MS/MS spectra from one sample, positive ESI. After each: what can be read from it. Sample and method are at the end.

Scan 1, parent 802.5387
184.0737:999[C5H15NO4P+] 146.9821:164 623.5013:130 747.4919:92[C43H72O8P+ (loss of C3H5N)] 619.4697:69 802.5298:58[C46H77NO8P+ (precursor)] 624.5100:48 601.5157:43[C39H69O4+] 185.0778:43 621.4918:42 743.4593:30 748.4932:30 745.4779:26 744.4701:25 86.0965:23 620.4817:21
Result: Likely the lipid PC 38:8 (C46H76NO8P, [M+H]+). Retention time: 495 s.

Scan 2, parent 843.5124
505.2334:999 459.2471:359 506.2344:282 843.5168:267[C46H77NaO10P+ (precursor)] 146.9824:234 339.2886:206[C21H39O3+] 184.0732:188[C9H12O4+•] 645.4856:126 780.5520:122 385.2748:122[C25H37O3+] 120.9656:108 407.2579:94[C27H35O3+] 460.2540:89 769.4756:78 828.5518:78 829.5475:70 507.2378:68 226.9505:63 408.2578:57 671.5021:57 795.4849:55 797.5118:53 778.5214:48 796.4960:47 340.2924:43 158.9669:43 195.0007:42 673.5139:39
Result: Tentative composition C46H77NaO10P+. Retention time: 547 s.

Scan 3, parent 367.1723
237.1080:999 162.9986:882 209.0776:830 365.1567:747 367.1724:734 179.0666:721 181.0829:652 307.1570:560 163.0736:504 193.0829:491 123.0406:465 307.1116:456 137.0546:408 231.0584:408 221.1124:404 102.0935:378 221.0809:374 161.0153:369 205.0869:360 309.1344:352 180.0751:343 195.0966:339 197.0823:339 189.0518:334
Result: Tentative composition C17H28NaO7+. This spectrum alone may not be enough to confirm it. Retention time: 624 s.

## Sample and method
Instrument: maXis
Method: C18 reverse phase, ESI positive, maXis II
Run type: blank
Title: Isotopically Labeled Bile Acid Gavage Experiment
Tags: bile acids, stable isotope labeling
